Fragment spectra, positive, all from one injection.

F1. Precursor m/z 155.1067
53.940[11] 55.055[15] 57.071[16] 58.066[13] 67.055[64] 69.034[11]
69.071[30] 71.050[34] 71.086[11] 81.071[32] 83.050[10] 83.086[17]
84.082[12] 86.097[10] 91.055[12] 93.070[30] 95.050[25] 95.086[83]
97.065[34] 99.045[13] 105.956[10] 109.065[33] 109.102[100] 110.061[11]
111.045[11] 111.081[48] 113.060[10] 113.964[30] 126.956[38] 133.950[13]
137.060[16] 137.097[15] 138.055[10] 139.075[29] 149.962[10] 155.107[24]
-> Mass differences fit H2O to 137.097, CH2O2 to 109.102, C2H6O to 109.065, C2H4O2 to 95.086. By mass alone: 137.097 C9H13O+, 113.060 C6H9O2+, 111.081 C7H11O+, 111.045 C6H7O2+, 110.061 C6H8NO+, 109.102 C8H13+, 109.065 C7H9O+, 99.045 C5H7O2+, 97.065 C6H9O+, 95.086 C7H11+, 95.050 C6H7O+, 93.070 C7H9+, 86.097 C5H12N+, 83.086 C6H11+, 83.050 C5H7O+, 81.071 C6H9+, 71.050 C4H7O+. Eluted at 55 s.

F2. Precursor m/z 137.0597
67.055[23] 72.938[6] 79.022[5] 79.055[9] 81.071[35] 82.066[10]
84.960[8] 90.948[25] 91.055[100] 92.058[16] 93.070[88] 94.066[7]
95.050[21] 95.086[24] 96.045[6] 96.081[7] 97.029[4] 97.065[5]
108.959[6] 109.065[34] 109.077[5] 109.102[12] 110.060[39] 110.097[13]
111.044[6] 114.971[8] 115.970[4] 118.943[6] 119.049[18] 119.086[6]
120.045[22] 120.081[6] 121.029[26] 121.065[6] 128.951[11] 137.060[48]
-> C8H9O2+; most likely C8H8O2 as [M+H]+. No structure assigned. Estimated probability 0.72. Eluted at 61 s.
Fragment ions: 67.055: C5H7+ loss of C3H2O2; 79.055: C6H7+ loss of C2H2O2; 81.071: C6H9+ loss of C2O2; 91.055: C7H7+ loss of CH2O2; 93.070: C7H9+ loss of CO2; 95.050: C6H7O+ loss of C2H2O; 97.029: C5H5O2+ loss of C3H4; 109.065: C7H9O+ loss of CO; 111.044: C6H7O2+ loss of C2H2; 119.049: C8H7O+ loss of H2O; 121.029: C7H5O2+ loss of CH4; 137.060: C8H9O2+ precursor
Candidates for C8H8O2 [M+H]+, with the chance of each: Phenylacetic acid, O=C(O)Cc1ccccc1: 0.08; 4-oxatricyclo[4.2.1.03,7]non-1(8)-en-5-one, O=C1OC2CC3=CC2C1C3: 0.07; 7,7a-dihydro-4H-1-benzofuran-2-one, O=C1C=C2CC=CCC2O1: 0.05; something else: 0.80

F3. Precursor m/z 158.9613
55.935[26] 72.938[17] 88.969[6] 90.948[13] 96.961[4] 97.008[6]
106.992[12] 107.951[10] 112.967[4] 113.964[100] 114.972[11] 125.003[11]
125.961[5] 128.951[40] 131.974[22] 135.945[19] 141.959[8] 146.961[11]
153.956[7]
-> Likely inorganic or metal-containing ion. Estimated probability 0.80. Eluted at 57 s.

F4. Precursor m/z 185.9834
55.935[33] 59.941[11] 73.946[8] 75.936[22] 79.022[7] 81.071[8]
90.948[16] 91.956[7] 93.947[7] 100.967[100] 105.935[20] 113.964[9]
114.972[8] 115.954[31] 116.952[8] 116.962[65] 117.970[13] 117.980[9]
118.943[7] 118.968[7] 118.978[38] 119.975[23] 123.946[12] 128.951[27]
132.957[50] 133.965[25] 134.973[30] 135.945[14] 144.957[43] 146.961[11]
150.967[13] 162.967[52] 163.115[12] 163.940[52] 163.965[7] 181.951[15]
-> Likely inorganic or metal-containing ion. Estimated probability 0.80. Eluted at 61 s.

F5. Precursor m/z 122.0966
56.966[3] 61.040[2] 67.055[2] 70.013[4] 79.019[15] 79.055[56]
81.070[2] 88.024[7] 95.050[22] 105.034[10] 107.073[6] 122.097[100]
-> Ion formula probably C8H12N+. A better scan would help confirm this. Estimated probability 0.90. Eluted at 59 s.
Fragment ions: 67.055: C5H7+ loss of C3H5N; 79.055: C6H7+ loss of C2H5N; 107.073: C7H9N+•; 122.097: C8H12N+ precursor

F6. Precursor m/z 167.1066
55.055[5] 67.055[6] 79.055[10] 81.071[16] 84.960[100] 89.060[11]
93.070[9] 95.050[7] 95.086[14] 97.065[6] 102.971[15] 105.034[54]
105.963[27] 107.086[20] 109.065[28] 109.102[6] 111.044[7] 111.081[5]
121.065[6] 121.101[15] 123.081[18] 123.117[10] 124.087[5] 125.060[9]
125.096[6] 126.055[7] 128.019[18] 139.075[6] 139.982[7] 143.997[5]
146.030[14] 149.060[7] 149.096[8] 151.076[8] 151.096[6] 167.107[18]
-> Ion formula C10H15O2+; adduct and structure open. Estimated probability 1.00. Eluted at 59 s.
Fragment ions: 55.055: C4H7+; 67.055: C5H7+; 79.055: C6H7+ loss of C4H8O2; 81.071: C6H9+ loss of C4H6O2; 93.070: C7H9+ loss of C3H6O2; 95.050: C6H7O+ loss of C4H8O; 95.086: C7H11+ loss of C3H4O2; 97.065: C6H9O+ loss of C4H6O; 105.034: C7H5O+ loss of C3H10O; 107.086: C8H11+ loss of C2H4O2; 109.065: C7H9O+ loss of C3H6O; 109.102: C8H13+ loss of C2H2O2; 111.044: C6H7O2+ loss of C4H8; 111.081: C7H11O+ loss of C3H4O; 121.065: C8H9O+ loss of C2H6O; 123.081: C8H11O+ loss of C2H4O; 123.117: C9H15+ loss of CO2; 125.060: C7H9O2+ loss of C3H6; 125.096: C8H13O+ loss of C2H2O; 139.075: C8H11O2+ loss of C2H4; 149.096: C10H13O+ loss of H2O; 151.076: C9H11O2+ loss of CH4; 167.107: C10H15O2+ precursor
Candidates for C10H14O2 [M+H]+, with the chance of each: Camphorquinone, CC12CCC(C(=O)C1=O)C2(C)C: 0.25; Nepetalactone, CC1=COC(=O)C2C(C)CCC12: 0.18; Wine lactone, CC1=CC2OC(=O)C(C)C2CC1: 0.10; something else: 0.47

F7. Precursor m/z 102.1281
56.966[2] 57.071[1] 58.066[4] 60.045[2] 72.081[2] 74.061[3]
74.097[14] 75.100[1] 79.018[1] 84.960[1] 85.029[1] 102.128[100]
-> [M+H]+ of C6H15N, probably Triethylamine, CCN(CC)CC. Likely class: Organonitrogen compounds. Estimated probability 0.74. Eluted at 50 s.
Fragment ions: 57.071: C4H9+ loss of C2H7N; 58.066: C3H8N+ loss of C3H8; 72.081: C4H10N+ loss of C2H6; 74.097: C4H12N+ loss of C2H4; 102.128: C6H16N+ precursor
Candidates for C6H15N [M+H]+, with the chance of each: Triethylamine, CCN(CC)CC: 0.74; something else: 0.26

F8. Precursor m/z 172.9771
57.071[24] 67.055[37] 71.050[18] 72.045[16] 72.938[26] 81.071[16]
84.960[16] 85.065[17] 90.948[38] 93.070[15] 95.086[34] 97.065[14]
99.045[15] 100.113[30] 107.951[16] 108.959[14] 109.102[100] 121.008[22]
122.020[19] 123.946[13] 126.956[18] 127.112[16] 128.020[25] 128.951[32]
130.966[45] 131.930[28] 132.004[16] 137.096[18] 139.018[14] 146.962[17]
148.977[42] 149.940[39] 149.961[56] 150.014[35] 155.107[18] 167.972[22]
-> Likely inorganic or metal-containing ion. A better scan would help confirm this. Estimated probability 0.78. Eluted at 54 s.

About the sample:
Acquired on: Q Exactive
Study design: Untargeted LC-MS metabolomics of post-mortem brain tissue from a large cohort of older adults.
Run details: run type: blank
Dataset: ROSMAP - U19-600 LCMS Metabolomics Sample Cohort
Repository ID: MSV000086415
